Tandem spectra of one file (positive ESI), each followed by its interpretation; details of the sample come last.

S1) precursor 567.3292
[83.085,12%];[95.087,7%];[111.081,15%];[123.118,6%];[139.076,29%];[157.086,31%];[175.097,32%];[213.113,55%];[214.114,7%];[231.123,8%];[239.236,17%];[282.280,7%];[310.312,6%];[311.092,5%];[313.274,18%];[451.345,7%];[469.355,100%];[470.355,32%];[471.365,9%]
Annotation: Small ions: 157.086 C8H13O3+, 139.076 C8H11O2+, 83.085 C6H11+. Observed at 8.0 min.

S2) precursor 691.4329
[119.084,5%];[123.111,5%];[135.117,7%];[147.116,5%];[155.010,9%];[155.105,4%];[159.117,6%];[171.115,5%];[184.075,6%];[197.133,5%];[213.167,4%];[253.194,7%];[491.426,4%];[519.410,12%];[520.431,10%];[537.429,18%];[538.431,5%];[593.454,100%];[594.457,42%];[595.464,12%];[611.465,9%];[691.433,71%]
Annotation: Small ions: 159.117 C12H15+, 135.117 C10H15+. Observed at 8.3 min.

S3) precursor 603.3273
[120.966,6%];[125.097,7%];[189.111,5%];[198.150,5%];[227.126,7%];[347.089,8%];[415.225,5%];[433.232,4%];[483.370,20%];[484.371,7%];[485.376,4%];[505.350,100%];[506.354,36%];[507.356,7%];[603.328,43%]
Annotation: A weak lead: PA 25:1;O2, C28H53O10P, [M+Na]+. This ion alone may not settle the call. Confidence 0.91. Observed at 8.1 min.
Annotated peaks: 603.328 = C28H53NaO10P+ (precursor) | 505.350 = C28H50NaO6+ (loss of H3PO4) | 433.232 = C19H39NaO7P+ | 415.225 = C21H36O6P+ | 227.126 = C10H20NaO4+ | 125.097 = C8H13O+

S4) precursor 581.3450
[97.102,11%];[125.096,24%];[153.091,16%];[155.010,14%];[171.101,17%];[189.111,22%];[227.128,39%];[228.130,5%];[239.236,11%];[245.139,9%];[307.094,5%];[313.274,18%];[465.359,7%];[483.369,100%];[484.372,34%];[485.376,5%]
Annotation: A weak lead: PA 25:1;O2, C28H53O10P, [M+H]+. Confidence 0.98. Observed at 8.1 min.
Annotated peaks: 483.369 = C28H51O6+ (loss of H3PO4) | 313.274 = C19H37O3+ | 307.094 = C12H20O7P+ | 245.139 = C12H21O5+ | 239.236 = C16H31O+ | 227.128 = C12H19O4+ | 171.101 = C9H15O3+ | 155.010 = C3H8O5P+ | 153.091 = C9H13O2+ | 125.096 = C8H13O+ | 97.102 = C7H13+

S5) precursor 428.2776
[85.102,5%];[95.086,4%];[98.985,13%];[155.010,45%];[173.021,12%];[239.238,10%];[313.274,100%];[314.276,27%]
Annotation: Composition C19H43NO7P+; not identified further. This scan alone may not settle the call. Observed at 7.4 min.

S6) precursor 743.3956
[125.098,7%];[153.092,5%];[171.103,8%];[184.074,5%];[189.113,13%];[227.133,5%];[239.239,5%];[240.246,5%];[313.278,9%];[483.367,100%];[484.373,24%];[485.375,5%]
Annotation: A weak lead: PI 25:1;O2, C34H63O15P, [M+H]+. Confidence 0.67. Observed at 7.3 min.
Annotated peaks: 483.367 = C28H51O6+ | 189.113 = C9H17O4+ | 171.103 = C9H15O3+ | 153.092 = C9H13O2+

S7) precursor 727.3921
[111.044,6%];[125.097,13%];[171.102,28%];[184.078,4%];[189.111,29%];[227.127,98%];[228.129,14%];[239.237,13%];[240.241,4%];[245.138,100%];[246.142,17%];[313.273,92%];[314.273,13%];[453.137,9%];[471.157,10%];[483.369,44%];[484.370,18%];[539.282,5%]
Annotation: A weak lead: SQDG 25:1;O2, C34H62O14S, [M+H]+. Confidence 0.53. Observed at 7.5 min.
Annotated peaks: 483.369 = C28H51O6+ | 313.273 = C19H37O3+ | 245.138 = C12H21O5+ | 239.237 = C16H31O+ | 227.127 = C12H19O4+ | 171.102 = C9H15O3+ | 125.097 = C8H13O+ | 111.044 = C6H7O2+

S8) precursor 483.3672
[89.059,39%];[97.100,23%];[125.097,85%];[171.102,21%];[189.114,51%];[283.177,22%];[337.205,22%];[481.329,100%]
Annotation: Small ions: 171.102 C9H15O3+, 125.097 C8H13O+. Observed at 8.1 min.

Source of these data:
Source given for the study: food metagenome
Instrument: maXis
Study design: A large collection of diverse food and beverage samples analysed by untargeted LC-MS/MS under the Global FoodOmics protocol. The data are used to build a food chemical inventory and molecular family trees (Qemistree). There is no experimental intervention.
Sample: method: dilution 5x; material: Silver Needles
Study: GFOP - subsets - Qemistree
Accession: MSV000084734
